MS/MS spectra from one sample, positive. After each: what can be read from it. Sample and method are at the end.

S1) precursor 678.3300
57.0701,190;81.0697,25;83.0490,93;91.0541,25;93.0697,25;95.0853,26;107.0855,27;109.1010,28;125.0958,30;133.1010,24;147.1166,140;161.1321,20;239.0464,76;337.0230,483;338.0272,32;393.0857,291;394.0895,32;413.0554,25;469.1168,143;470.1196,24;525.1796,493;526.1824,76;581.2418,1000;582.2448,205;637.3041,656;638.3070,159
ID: Low-mass fragments fit 147.1166 C11H15+, 83.0490 C5H7O+, 57.0701 C4H9+. Retention 8.3 min.

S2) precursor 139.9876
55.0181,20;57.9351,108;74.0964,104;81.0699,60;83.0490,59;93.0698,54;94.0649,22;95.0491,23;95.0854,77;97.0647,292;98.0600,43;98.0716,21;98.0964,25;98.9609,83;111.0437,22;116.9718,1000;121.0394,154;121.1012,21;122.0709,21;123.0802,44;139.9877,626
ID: Likely inorganic or metal-containing ion. A better scan would help confirm this. Estimated probability 0.78. Retention 8.3 min.

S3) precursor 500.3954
57.0701,345 C4H9+;59.0494,147 C3H7O+;69.0699,261 C5H9+;71.0855,271 C5H11+;81.0697,320 C6H9+;83.0853,189 C6H11+;85.1012,166 C6H13+;87.0440,1000 C4H7O2+;93.0699,126 C7H9+;95.0490,212 C6H7O+;95.0854,416 C7H11+;97.0647,326 C6H9O+;97.1010,200 C7H13+;99.0439,243 C5H7O2+;107.0856,122 C8H11+;109.1011,304 C8H13+;121.1009,121;123.0803,121;123.1168,158 C9H15+;125.0596,316 C7H9O2+;143.0703,251 C7H11O3+;145.1009,143 C11H13+;163.1115,128 C11H15O+;191.1066,476 C12H15O2+;209.1166,286 C12H17O3+;239.2366,288 C16H31O+;325.2733,975 C20H37O3+ (loss of C8H17NO3);326.2768,122
ID: Best ion formula, uncertain: C28H54NO6+. Estimated probability 0.59. Retention 8.5 min.

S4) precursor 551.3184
57.0700,10 C4H9+;69.0698,5;71.0854,7 C5H11+;81.0698,9 C6H9+;95.0852,11 C7H11+;107.0855,6 C8H11+;109.1010,6 C8H13+;298.3467,15;393.1870,13 C19H30NaO7+ (loss of C9H18O2);421.1826,15 C20H30NaO8+ (loss of C8H18O);449.2503,128 C23H38NaO7+ (loss of C5H10O2);450.2542,17;451.2653,32 C23H40NaO7+ (loss of C5H8O2);452.2696,5;477.2456,89 C24H38NaO8+ (loss of C4H10O);478.2490,10;495.2553,24 C24H40NaO9+ (loss of C4H8);509.3624,12;510.3632,6;551.3178,1000 C28H48NaO9+ (precursor)
ID: Best ion formula, uncertain: C28H48NaO9+. Estimated probability 0.64. Retention 8.4 min.

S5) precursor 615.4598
57.0701,188 C4H9+;69.0698,154 C5H9+;71.0854,212 C5H11+;81.0698,348 C6H9+;83.0852,213 C6H11+;89.0595,127;93.0696,139 C7H9+;95.0855,358 C7H11+;97.1011,229 C7H13+;107.0854,229 C8H11+;109.1011,291 C8H13+;119.0851,133 C9H11+;121.1010,139;123.1166,139 C9H15+;125.0959,129;133.1010,180 C10H13+;135.1168,115 C10H15+;145.1010,123 C11H13+;149.0957,123 C10H13O+;173.0956,196 C12H13O+;311.2939,144 C20H39O2+;317.1717,632;318.1753,212;319.1866,363;409.3454,239 C29H45O+;427.3560,1000 C29H47O2+ (loss of C9H16O4);428.3608,206;597.4518,214 C38H61O5+ (loss of H2O)
ID: Best ion formula, uncertain: C38H63O6+. Estimated probability 0.78. Retention 8.5 min.

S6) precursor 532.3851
57.0701,566 C4H9+;67.0543,101 C5H7+;81.0700,96 C6H9+;83.0856,72 C6H11+;95.0854,99 C7H11+;97.1010,171 C7H13+;107.0855,83 C8H11+;109.1011,176 C8H13+;121.1012,62;125.0958,289;127.1115,546 C8H15O+;149.0960,79 C10H13O+;171.1012,67 C9H15O3+;189.1120,308 C9H17O4+;227.1275,719 C12H19O4+;233.1143,487;234.1174,110;235.1307,113;321.2397,351;322.2422,134;327.2525,593 C19H35O4+;328.2560,64;371.2421,1000 C20H35O6+ (loss of C8H19NO2);372.2454,116;379.1656,130;435.2291,147;491.2894,181;497.3470,353 C28H49O7+ (loss of H2O + NH3)
ID: Best ion formula, uncertain: C28H54NO8+. Retention 8.4 min.

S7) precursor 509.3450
55.0544,20 C4H7+;57.0701,43 C4H9+;67.0541,24 C5H7+;69.0698,31 C5H9+;71.0853,41 C5H11+;79.0540,19 C6H7+;81.0698,61 C6H9+;83.0854,33 C6H11+;85.1009,21 C6H13+;93.0697,23 C7H9+;95.0854,65 C7H11+;97.0646,20 C6H9O+;97.1010,35 C7H13+;99.0437,19 C5H7O2+;105.0698,27 C8H9+;107.0855,31 C8H11+;109.0644,21 C7H9O+;109.1011,62 C8H13+;121.1010,32;125.0959,27;133.1008,22 C10H13+;135.1165,19 C10H15+;197.0782,105 C8H14NaO4+;283.2628,212 C18H35O2+;284.2659,51;313.2739,32 C19H37O3+ (loss of C8H13NaO4);467.3452,21;509.3426,1000 C27H50NaO7+ (precursor)
ID: Ion C27H50NaO7+, likely [M+Na]+ of C27H50O7; structure open. Estimated probability 0.89. Retention 8.3 min.

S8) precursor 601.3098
57.0702,43 C4H9+;69.0698,37 C5H9+;70.0344,32;71.0857,55 C5H11+;81.0698,54 C6H9+;83.0853,39 C6H11+;89.0596,81 C4H9O2+;95.0853,64 C7H11+;97.1008,29 C7H13+;107.0855,40 C8H11+;109.1010,37 C8H13+;125.0957,32;133.0856,39 C6H13O3+;149.0953,29 C10H13O+;177.0284,48 C4H11NaO4P+;179.0677,143 C8H12NaO3+;183.1011,34 C10H15O3+;213.0285,46 C7H11NaO4P+;259.0338,204 C8H13NaO6P+;305.1710,28 C16H26NaO4+;315.0962,380 C12H21NaO6P+;443.1776,47;471.1721,72;499.2425,195 C23H41NaO8P+ (loss of C5H10O2);501.2581,31 C23H43NaO8P+ (loss of C5H8O2);527.2373,137 C24H41NaO9P+ (loss of C4H10O);545.2481,98 C24H43NaO10P+ (loss of C4H8);601.3086,1000 C28H51NaO10P+ (precursor)
ID: Ion C28H51NaO10P+, likely [M+Na]+ of C28H51O10P; structure open. Another ion of the same compound would help confirm this. Estimated probability 0.80. Retention 8.4 min.

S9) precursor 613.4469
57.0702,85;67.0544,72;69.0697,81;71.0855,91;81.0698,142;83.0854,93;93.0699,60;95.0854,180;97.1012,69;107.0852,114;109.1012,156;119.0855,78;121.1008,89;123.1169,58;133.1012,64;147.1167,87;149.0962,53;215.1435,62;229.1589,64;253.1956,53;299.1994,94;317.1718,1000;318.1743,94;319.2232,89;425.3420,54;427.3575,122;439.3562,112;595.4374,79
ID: Low-mass fragments fit 149.0962 C10H13O+, 147.1167 C11H15+, 133.1012 C10H13+, 123.1169 C9H15+, 119.0855 C9H11+, 109.1012 C8H13+, 107.0852 C8H11+, 97.1012 C7H13+, 95.0854 C7H11+, 93.0699 C7H9+, 83.0854 C6H11+, 81.0698 C6H9+, 71.0855 C5H11+, 69.0697 C5H9+, 67.0544 C5H7+, 57.0702 C4H9+. Retention 8.5 min.

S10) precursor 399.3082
55.0545,119 C4H7+;57.0701,464 C4H9+;67.0542,101 C5H7+;69.0699,361 C5H9+;71.0855,223 C5H11+;81.0698,175 C6H9+;83.0854,204 C6H11+;85.0646,52 C5H9O+;85.1010,168 C6H13+;95.0854,220 C7H11+;97.0647,1000 C6H9O+;97.1010,98 C7H13+;98.9841,64;101.0960,164 C6H13O+;109.1011,152 C8H13+;115.0753,190 C6H11O2+;123.1166,83 C9H15+;125.0595,469 C7H9O2+;135.1169,46 C10H15+;137.1324,36;143.0102,51;143.0701,318 C7H11O3+;199.0727,360;239.2363,85 C16H31O+ (loss of C7H12O4);261.2573,37;299.1614,192;311.2946,70 C20H39O2+ (loss of C3H4O3);372.2065,73
ID: Best ion formula, uncertain: C23H43O5+. Estimated probability 0.74. Retention 8.5 min.

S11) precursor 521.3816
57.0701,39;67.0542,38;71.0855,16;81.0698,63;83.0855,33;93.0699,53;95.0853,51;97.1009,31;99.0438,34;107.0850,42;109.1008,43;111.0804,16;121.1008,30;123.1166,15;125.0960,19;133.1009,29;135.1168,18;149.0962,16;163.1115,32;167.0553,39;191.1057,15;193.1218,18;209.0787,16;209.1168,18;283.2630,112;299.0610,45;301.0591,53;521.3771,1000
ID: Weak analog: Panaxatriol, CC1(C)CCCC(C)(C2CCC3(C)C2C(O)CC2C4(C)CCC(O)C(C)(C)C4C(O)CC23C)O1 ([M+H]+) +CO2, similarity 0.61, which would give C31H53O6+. Low-mass fragments fit 163.1115 C11H15O+, 149.0962 C10H13O+, 135.1168 C10H15+, 133.1009 C10H13+, 123.1166 C9H15+, 111.0804 C7H11O+, 109.1008 C8H13+, 107.0850 C8H11+, 99.0438 C5H7O2+, 97.1009 C7H13+, 95.0853 C7H11+, 93.0699 C7H9+, 83.0855 C6H11+, 81.0698 C6H9+, 71.0855 C5H11+, 67.0542 C5H7+, 57.0701 C4H9+. Retention 8.5 min.

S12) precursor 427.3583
57.0701,72 C4H9+;67.0542,40 C5H7+;69.0699,101 C5H9+;71.0855,68 C5H11+;81.0698,229 C6H9+;83.0854,88 C6H11+;85.1011,49 C6H13+;93.0697,51 C7H9+;95.0853,133 C7H11+;97.1009,68 C7H13+;107.0855,56 C8H11+;109.1011,142 C8H13+;121.1006,46;123.1165,48 C9H15+;125.0594,37 C7H9O2+;133.1009,58 C10H13+;135.1168,42 C10H15+;145.1006,50 C11H13+;147.1168,38 C11H15+;149.1324,37 C11H17+;157.1005,37 C12H13+;161.1324,47 C12H17+;173.0959,222 C12H13O+;255.1737,43 C18H23O+ (loss of C11H24O);269.1897,145 C19H25O+ (loss of C10H22O);409.3464,282 C29H45O+ (loss of H2O);410.3493,55;427.3571,1000 C29H47O2+ (precursor)
ID: Best ion formula, uncertain: C29H47O2+. A better scan would help confirm this. Estimated probability 0.88. Retention 8.4 min.

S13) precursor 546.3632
57.0701,44 C4H9+;71.0855,31;81.0697,40 C6H9+;109.0646,30;109.1011,31;151.0753,51 C9H11O2+;169.0492,34;177.0543,205 C10H9O3+;179.0701,174 C10H11O3+;195.0649,82 C10H11O4+;205.0493,110 C11H9O4+;207.0649,209 C11H11O4+;223.0597,548 C11H11O5+;225.0755,34;233.0441,52 C12H9O5+;233.1149,37;241.0705,85 C11H13O6+;251.0546,1000 C12H11O6+;252.0576,65;269.0653,444 C12H13O7+;270.0688,36;279.1223,104 C15H19O5+;297.1327,56 C15H21O6+;307.1174,137;325.1277,521;326.1295,40;381.1903,268;382.1921,43
ID: Ion C28H52NO9+, likely [M+NH4]+ of C28H48O9; structure open. Estimated probability 0.88. Retention 8.4 min.

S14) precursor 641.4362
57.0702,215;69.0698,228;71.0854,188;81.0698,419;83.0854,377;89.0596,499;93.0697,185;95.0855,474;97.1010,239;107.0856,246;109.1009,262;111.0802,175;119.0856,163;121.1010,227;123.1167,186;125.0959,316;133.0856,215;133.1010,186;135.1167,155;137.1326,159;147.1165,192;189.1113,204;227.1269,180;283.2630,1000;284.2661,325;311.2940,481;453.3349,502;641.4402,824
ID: Tentative formulas, best first: C34H61N2O9+ (score 0.85, explains 89%). The first would be C34H60N2O9 as [M+H]+. If C34H61N2O9+: fragment formulas: 311.2940 C20H39O2+, 283.2630 C18H35O2+, 227.1269 C12H19O4+, 189.1113 C9H17O4+, 147.1165 C11H15+, 137.1326 C10H17+, 135.1167 C10H15+, 133.1010 C10H13+, 123.1167 C9H15+, 119.0856 C9H11+, 111.0802 C7H11O+, 109.1009 C8H13+, 107.0856 C8H11+, 97.1010 C7H13+, 95.0855 C7H11+, 93.0697 C7H9+, 83.0854 C6H11+, 81.0698 C6H9+, 71.0854 C5H11+, 69.0698 C5H9+, 57.0702 C4H9+. Retention 8.3 min.

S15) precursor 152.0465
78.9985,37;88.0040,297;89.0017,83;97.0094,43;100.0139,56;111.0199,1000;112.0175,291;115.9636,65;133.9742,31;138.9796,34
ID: Tentative formulas, best first: C9H7NNa+ (score 0.08, explains 37%). Retention 8.4 min.

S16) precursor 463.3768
57.0700,560 C4H9+;67.0543,368 C5H7+;69.0698,491 C5H9+;71.0855,495 C5H11+;81.0698,720 C6H9+;83.0853,429 C6H11+;85.1011,253 C6H13+;93.0698,429 C7H9+;95.0854,1000 C7H11+;97.0648,305 C6H9O+;97.1010,335 C7H13+;107.0855,504 C8H11+;109.1010,510 C8H13+;111.0800,268 C7H11O+;119.0853,269 C9H11+;121.1015,463;123.1167,306 C9H15+;125.0596,325 C7H9O2+;133.1011,266 C10H13+;135.1166,418 C10H15+;145.1013,304 C11H13+;147.1167,248 C11H15+;149.1322,307 C11H17+;283.2627,294 C18H35O2+ (loss of C11H16O2);381.3503,289 C28H45+ (loss of CH6O4);409.3464,322 C29H45O+ (loss of 3 H2O);427.3578,661 C29H47O2+ (loss of 2 H2O);445.3705,590
ID: Best ion formula, uncertain: C29H51O4+. Estimated probability 0.76. Retention 8.4 min.

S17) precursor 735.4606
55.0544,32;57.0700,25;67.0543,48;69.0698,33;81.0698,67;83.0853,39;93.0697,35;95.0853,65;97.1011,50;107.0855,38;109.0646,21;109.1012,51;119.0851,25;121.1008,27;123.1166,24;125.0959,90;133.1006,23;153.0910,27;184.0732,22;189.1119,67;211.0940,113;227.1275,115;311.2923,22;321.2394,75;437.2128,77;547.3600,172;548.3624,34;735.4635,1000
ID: Low-mass fragments fit 153.0910 C9H13O2+, 133.1006 C10H13+, 123.1166 C9H15+, 119.0851 C9H11+, 109.1012 C8H13+, 109.0646 C7H9O+, 107.0855 C8H11+, 97.1011 C7H13+, 95.0853 C7H11+, 93.0697 C7H9+, 83.0853 C6H11+, 81.0698 C6H9+, 69.0698 C5H9+, 67.0543 C5H7+, 57.0700 C4H9+, 55.0544 C4H7+. Retention 8.3 min.

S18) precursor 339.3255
55.0545,312 C4H7+;57.0701,1000 C4H9+;67.0543,240 C5H7+;69.0699,908 C5H9+;71.0855,774 C5H11+;81.0698,612 C6H9+;83.0854,988 C6H11+;85.1010,485 C6H13+;93.0697,265 C7H9+;95.0854,748 C7H11+;97.0647,308 C6H9O+;97.1011,879 C7H13+;100.0756,238;107.0854,367 C8H11+;109.1010,488 C8H13+;111.0802,279 C7H11O+;111.1166,497 C8H15+;114.0912,252;121.1011,459;123.1166,224 C9H15+;125.0959,270;125.1321,169 C9H17+;135.1166,546 C10H15+;139.1116,206 C9H15O+;149.1323,378 C11H17+ (loss of C11H26O2);163.1480,214 C12H19+ (loss of C10H24O2);303.3041,479 C22H39+ (loss of 2 H2O);321.3141,516 C22H41O+ (loss of H2O)
ID: [M+H-H2O]+ of C22H44O3; a weak lead is 8-hydroxydocosanoic acid, CCCCCCCCCCCCCCC(O)CCCCCCC(=O)O or something close to it. Estimated probability 0.51. Retention 8.3 min.

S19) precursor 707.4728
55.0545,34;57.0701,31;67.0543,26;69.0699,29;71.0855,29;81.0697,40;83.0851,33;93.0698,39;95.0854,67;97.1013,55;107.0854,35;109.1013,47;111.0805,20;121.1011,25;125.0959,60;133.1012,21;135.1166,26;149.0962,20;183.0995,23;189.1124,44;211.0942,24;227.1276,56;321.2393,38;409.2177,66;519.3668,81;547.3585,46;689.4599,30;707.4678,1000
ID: Low-mass fragments fit 149.0962 C10H13O+, 135.1166 C10H15+, 133.1012 C10H13+, 111.0805 C7H11O+, 109.1013 C8H13+, 107.0854 C8H11+, 97.1013 C7H13+, 95.0854 C7H11+, 93.0698 C7H9+, 83.0851 C6H11+, 81.0697 C6H9+, 71.0855 C5H11+, 69.0699 C5H9+, 67.0543 C5H7+, 57.0701 C4H9+, 55.0545 C4H7+. Retention 8.4 min.

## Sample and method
Instrument: Q Exactive
Sample: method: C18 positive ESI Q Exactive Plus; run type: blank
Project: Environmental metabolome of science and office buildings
Keywords: built environment
Repository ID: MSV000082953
